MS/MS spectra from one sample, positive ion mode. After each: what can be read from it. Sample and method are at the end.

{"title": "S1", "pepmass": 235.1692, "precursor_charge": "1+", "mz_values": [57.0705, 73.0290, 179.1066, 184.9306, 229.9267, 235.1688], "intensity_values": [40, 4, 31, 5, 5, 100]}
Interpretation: Ion C15H23O2+, likely [M+H]+ of C15H22O2; structure open. Eluted at 3.1 min.
Structure candidates for C15H22O2 [M+H]+, most likely first: 0.39 3,5-Ditert-butyl-4-hydroxybenzaldehyde, CC(C)(C)c1cc(C=O)cc(C(C)(C)C)c1O; 0.05 3,5-Di-tert-butylsalicylaldehyde, CC(C)(C)c1cc(C=O)c(O)c(C(C)(C)C)c1; 0.56 none of these
Annotated peaks: 57.0705 C4H9+ (C11H14O2 lost); 73.0290 C3H5O2+ (C12H18 lost); 179.1066 C11H15O2+ (C4H8 lost); 235.1688 C15H23O2+ (precursor)

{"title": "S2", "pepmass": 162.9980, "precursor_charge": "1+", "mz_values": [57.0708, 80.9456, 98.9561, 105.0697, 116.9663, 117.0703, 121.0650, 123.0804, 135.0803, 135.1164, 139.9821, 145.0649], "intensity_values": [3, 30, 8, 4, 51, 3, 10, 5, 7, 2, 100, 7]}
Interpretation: Likely inorganic or metal-containing ion. Eluted at 3.2 min.

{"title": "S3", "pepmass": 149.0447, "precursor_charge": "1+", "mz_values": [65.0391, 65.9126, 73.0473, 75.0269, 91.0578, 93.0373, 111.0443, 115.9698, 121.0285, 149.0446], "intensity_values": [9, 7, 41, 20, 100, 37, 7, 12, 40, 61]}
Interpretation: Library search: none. No confident formula. Low-mass fragments fit 111.0443 C6H7O2+. Eluted at 3.4 min.

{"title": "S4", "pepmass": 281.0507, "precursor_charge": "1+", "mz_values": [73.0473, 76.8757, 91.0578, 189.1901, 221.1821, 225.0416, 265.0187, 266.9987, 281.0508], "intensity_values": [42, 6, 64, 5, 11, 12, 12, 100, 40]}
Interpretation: Likely siloxane background ion. Eluted at 3.1 min.

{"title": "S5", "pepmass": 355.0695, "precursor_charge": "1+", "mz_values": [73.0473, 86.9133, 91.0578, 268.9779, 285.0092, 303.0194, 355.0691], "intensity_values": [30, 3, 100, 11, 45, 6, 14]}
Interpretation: Likely siloxane background ion. Eluted at 3.2 min.

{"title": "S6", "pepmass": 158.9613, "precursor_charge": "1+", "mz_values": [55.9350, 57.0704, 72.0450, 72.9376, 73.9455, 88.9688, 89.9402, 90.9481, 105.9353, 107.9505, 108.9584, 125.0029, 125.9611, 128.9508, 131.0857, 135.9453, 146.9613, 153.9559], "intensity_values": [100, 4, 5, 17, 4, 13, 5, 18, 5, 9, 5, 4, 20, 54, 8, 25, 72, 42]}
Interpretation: Likely inorganic or metal-containing ion. Eluted at 3.0 min.

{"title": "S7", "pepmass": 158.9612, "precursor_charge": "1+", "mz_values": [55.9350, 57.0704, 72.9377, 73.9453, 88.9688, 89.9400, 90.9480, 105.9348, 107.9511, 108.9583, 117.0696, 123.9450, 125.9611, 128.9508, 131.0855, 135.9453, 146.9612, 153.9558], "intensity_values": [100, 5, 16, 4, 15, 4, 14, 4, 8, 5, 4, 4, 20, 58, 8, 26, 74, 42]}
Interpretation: Likely inorganic or metal-containing ion. Eluted at 3.2 min.

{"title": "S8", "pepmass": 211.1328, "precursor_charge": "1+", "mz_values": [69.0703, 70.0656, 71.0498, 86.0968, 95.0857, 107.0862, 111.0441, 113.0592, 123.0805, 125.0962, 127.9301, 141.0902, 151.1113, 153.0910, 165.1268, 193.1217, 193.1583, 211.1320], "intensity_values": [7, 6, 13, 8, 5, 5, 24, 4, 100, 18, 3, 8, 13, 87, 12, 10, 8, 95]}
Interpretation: Ion C12H19O3+, likely [M+H]+ of C12H18O3; structure open. Eluted at 3.2 min.
Annotated peaks: 69.0703 C5H9+ (C7H10O3 lost); 71.0498 C4H7O+ (C8H12O2 lost); 95.0857 C7H11+ (C5H8O3 lost); 107.0862 C8H11+ (C4H8O3 lost); 111.0441 C6H7O2+ (C6H12O lost); 123.0805 C8H11O+ (C4H8O2 lost); 125.0962 C8H13O+ (C4H6O2 lost); 151.1113 C10H15O+ (C2H4O2 lost); 153.0910 C9H13O2+ (C3H6O lost); 165.1268 C11H17O+ (CH2O2 lost); 193.1217 C12H17O2+ (H2O lost); 211.1320 C12H19O3+ (precursor)

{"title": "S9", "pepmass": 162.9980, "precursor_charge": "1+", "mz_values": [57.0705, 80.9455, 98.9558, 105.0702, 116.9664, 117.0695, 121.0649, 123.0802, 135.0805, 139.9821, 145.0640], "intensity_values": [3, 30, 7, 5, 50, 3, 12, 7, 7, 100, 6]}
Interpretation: Likely inorganic or metal-containing ion. Eluted at 3.3 min.

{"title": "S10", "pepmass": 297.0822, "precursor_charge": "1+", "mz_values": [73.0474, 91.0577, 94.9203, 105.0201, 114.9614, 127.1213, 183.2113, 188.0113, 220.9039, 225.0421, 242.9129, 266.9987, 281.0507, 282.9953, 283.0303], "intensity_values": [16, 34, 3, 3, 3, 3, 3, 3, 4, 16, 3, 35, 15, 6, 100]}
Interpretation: Likely iron adduct ion: FeC10H25O4S+. Eluted at 3.3 min.

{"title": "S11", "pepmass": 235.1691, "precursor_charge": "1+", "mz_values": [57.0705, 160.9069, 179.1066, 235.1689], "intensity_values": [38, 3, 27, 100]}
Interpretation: [M+H]+ of C15H22O2; probably 3,5-Ditert-butyl-4-hydroxybenzaldehyde, CC(C)(C)c1cc(C=O)cc(C(C)(C)C)c1O or a near isomer. Eluted at 3.2 min.
Structure candidates for C15H22O2 [M+H]+, most likely first: 0.48 3,5-Ditert-butyl-4-hydroxybenzaldehyde, CC(C)(C)c1cc(C=O)cc(C(C)(C)C)c1O; 0.11 3,5-Di-tert-butylsalicylaldehyde, CC(C)(C)c1cc(C=O)c(O)c(C(C)(C)C)c1; 0.41 none of these
Annotated peaks: 57.0705 C4H9+ (C11H14O2 lost); 179.1066 C11H15O2+ (C4H8 lost); 235.1689 C15H23O2+ (precursor)

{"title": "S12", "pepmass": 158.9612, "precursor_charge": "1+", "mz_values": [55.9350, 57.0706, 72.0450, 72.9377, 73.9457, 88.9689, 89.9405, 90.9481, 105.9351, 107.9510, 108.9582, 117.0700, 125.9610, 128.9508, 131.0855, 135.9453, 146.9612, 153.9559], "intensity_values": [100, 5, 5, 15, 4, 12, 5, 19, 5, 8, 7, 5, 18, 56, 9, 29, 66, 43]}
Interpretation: Likely inorganic or metal-containing ion. Eluted at 3.0 min.

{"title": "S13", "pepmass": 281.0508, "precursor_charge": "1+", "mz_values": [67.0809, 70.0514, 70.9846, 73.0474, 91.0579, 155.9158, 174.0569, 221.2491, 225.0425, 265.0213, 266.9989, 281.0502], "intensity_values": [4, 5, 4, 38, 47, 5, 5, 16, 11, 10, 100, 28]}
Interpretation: Likely siloxane background ion. Eluted at 3.2 min.

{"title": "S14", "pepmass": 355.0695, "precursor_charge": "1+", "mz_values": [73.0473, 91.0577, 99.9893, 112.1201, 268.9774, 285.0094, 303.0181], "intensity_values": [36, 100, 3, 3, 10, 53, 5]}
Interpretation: Likely siloxane background ion. Eluted at 3.1 min.

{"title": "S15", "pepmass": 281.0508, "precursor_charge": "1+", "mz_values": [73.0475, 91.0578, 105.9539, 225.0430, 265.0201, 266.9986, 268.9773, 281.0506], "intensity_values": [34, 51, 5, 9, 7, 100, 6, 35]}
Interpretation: Likely siloxane background ion. Eluted at 3.3 min.

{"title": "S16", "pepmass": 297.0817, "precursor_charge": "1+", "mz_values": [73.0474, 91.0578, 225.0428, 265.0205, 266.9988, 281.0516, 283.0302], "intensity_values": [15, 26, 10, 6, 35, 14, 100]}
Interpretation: Likely iron adduct ion: FeC10H25O4S+. Eluted at 3.1 min.

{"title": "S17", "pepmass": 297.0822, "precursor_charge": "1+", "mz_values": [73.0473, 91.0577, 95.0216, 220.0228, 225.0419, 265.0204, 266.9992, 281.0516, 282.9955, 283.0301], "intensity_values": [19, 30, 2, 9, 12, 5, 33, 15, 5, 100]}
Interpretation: Likely iron adduct ion: FeC10H25O4S+. Eluted at 3.0 min.

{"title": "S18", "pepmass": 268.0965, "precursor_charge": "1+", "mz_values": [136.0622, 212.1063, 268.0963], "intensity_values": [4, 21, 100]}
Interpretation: Ion formula C16H14NO3+; adduct and structure open. This scan alone may not settle the call. Eluted at 3.1 min.
Structure candidates for C16H15NO4 [M+H-H2O]+, most likely first: 0.30 Coumarin 343, O=C(O)c1cc2cc3c4c(c2oc1=O)CCCN4CCC3; 0.70 none of these
Annotated peaks: 212.1063 C14H14NO+ (C2O2 lost); 268.0963 C16H14NO3+ (precursor)

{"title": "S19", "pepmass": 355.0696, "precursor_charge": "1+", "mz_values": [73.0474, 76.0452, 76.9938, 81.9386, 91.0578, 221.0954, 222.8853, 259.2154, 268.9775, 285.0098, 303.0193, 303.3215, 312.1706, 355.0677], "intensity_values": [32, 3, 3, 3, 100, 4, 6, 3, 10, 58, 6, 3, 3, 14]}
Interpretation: Likely siloxane background ion. Eluted at 3.0 min.

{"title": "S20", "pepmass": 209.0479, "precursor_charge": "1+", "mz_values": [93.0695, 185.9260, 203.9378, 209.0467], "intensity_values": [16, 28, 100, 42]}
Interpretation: Likely inorganic or metal-containing ion. Eluted at 3.0 min.

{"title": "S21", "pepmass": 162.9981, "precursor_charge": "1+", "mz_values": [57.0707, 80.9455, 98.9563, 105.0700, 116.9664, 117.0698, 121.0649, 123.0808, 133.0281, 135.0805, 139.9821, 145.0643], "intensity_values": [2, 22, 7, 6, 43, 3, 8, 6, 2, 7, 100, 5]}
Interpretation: Likely inorganic or metal-containing ion. Eluted at 3.0 min.

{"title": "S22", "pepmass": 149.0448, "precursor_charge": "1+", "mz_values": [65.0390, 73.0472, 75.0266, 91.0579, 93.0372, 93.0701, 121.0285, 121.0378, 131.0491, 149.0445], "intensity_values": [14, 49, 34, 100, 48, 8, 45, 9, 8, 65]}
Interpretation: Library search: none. No confident formula. Eluted at 3.0 min.

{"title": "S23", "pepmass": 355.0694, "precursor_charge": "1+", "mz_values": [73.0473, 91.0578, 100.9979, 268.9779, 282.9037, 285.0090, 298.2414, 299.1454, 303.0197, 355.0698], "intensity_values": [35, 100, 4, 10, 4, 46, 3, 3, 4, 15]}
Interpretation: Likely siloxane background ion. Eluted at 3.3 min.

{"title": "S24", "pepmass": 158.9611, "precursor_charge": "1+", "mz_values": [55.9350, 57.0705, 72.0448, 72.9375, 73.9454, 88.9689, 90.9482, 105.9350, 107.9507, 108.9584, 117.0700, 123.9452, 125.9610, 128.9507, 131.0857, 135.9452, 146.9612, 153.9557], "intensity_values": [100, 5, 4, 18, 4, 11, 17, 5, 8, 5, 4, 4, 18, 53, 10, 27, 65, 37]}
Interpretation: Likely inorganic or metal-containing ion. Eluted at 3.1 min.

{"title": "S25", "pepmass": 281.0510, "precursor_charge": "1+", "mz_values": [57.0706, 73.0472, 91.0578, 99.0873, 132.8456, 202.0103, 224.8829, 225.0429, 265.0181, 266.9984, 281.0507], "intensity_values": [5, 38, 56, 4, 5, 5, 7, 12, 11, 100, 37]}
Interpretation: Likely siloxane background ion. Eluted at 3.0 min.

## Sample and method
Instrument: Q Exactive HF
Study design: Non-targeted metabolomics of extracts from Streptomyces isolates, intended for natural product discovery in a teaching class. Extracts of several isolates are compared with a media blank and a QC mix.
Run type: pooled QC
Project: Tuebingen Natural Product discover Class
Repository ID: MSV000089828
